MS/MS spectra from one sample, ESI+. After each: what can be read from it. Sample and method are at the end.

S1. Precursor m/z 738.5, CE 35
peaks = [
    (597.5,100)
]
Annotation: Ion formula probably C41H73NO8P+. (p = 0.72). RT = 2921 s

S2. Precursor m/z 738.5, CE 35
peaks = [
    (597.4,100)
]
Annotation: Ion formula probably C41H73NO8P+. A better scan would help confirm this. RT = 2923 s

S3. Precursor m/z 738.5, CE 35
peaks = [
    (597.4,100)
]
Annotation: Ion formula probably C41H73NO8P+. A better scan would help confirm this. (p = 0.70). RT = 2925 s

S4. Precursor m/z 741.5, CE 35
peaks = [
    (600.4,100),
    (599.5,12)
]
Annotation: Ion formula probably C41H75NO8P+. The selected precursor is its M+1 isotope peak. (p = 0.55). RT = 2925 s

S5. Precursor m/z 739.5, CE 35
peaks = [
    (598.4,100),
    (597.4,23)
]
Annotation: Ion formula probably C41H73NO8P+. The selected precursor is its M+1 isotope peak. (p = 0.70). RT = 2977 s

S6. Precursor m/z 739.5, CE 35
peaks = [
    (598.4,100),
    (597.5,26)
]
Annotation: Ion formula probably C41H73NO8P+. The selected precursor is its M+1 isotope peak. (p = 0.70). RT = 2983 s

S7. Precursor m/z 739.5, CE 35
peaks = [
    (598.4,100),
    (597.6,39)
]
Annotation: Ion formula probably C41H73NO8P+. The selected precursor is its M+1 isotope peak. (p = 0.69). RT = 2987 s

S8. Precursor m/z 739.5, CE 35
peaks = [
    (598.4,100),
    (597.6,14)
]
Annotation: Ion formula probably C41H73NO8P+. The selected precursor is its M+1 isotope peak. (p = 0.68). RT = 2991 s

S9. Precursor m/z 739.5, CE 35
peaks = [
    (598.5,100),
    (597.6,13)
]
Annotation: Ion formula probably C41H73NO8P+. The selected precursor is its M+1 isotope peak. (p = 0.69). RT = 3002 s

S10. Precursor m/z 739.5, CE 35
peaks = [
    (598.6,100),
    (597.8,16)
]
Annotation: Ion formula probably C41H73NO8P+. The selected precursor is its M+1 isotope peak. (p = 0.69). RT = 3015 s

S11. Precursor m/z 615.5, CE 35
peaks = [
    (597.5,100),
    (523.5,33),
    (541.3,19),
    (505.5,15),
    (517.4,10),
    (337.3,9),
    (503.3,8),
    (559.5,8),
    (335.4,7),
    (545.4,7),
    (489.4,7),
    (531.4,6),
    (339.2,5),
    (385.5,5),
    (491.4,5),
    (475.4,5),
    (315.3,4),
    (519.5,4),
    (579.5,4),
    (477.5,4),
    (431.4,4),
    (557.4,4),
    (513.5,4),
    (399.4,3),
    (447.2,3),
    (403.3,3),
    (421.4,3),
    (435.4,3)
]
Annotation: Ion formula probably C39H67O5+. RT = 3119 s

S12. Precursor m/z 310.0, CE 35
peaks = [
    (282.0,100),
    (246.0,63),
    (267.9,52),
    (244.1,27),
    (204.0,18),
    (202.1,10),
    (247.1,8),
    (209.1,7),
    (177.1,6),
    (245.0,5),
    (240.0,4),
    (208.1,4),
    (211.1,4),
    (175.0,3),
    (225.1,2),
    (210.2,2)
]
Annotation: Likely inorganic or metal-containing ion. (p = 0.80). RT = 3304 s

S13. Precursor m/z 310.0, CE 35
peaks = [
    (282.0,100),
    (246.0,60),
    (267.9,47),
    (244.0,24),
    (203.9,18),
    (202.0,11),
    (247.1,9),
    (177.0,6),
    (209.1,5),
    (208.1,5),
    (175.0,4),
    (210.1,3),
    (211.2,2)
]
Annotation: Likely inorganic or metal-containing ion. A better scan would help confirm this. (p = 0.78). RT = 3306 s

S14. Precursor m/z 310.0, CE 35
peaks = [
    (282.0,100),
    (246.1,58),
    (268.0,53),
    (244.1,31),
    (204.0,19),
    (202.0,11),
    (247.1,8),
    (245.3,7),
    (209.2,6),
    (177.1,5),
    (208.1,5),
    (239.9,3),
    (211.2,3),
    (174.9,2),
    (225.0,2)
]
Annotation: Likely inorganic or metal-containing ion. A better scan would help confirm this. (p = 0.78). RT = 3307 s

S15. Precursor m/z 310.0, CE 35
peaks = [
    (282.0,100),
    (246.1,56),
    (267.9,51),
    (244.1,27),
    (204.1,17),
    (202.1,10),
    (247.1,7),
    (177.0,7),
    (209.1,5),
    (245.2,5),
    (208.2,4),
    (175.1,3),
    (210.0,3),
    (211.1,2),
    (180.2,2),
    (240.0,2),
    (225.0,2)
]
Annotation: Likely inorganic or metal-containing ion. A better scan would help confirm this. (p = 0.78). RT = 3308 s

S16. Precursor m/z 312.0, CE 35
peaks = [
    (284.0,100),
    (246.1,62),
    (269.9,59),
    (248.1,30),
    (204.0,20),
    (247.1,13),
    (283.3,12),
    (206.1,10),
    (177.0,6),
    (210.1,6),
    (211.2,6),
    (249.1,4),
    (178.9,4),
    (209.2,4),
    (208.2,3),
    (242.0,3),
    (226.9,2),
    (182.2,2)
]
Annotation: Likely inorganic or metal-containing ion. A better scan would help confirm this. (p = 0.78). RT = 3309 s

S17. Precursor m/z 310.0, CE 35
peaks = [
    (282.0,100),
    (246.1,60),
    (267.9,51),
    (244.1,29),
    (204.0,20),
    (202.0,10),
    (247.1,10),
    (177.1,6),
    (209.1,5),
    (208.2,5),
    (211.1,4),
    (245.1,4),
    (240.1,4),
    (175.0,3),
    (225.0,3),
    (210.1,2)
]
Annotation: Likely inorganic or metal-containing ion. A better scan would help confirm this. (p = 0.78). RT = 3310 s

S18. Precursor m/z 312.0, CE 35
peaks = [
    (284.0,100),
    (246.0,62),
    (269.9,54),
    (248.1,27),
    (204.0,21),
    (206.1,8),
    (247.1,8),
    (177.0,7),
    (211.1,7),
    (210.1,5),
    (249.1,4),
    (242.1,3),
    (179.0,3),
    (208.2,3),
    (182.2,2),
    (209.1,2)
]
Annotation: Likely inorganic or metal-containing ion. A better scan would help confirm this. (p = 0.78). RT = 3311 s

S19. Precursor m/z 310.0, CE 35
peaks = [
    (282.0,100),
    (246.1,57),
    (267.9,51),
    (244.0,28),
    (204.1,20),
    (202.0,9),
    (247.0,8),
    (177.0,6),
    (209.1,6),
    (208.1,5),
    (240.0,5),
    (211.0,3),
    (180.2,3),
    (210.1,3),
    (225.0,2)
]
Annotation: Likely inorganic or metal-containing ion. A better scan would help confirm this. (p = 0.78). RT = 3311 s

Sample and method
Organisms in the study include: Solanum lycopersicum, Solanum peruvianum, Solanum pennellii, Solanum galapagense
MS platform: LTQ-FT (Thermo Fisher Scientific)
This injection: cultivar: LA1589; organism: Solanum pimpinellifolium; tissue: fruit
Title: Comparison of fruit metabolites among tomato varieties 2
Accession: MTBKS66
